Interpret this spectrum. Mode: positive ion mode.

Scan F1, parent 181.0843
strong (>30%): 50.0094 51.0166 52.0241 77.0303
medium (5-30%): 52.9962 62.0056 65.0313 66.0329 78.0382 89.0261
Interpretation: Ion formula probably C10H13O3+. Much of the strong signal is not assigned to this ion. Eluted at 1.3 min.

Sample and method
Source: Antarctic bacteria
Instrument: Agilent QTOF
This injection: medium: CGA
Study: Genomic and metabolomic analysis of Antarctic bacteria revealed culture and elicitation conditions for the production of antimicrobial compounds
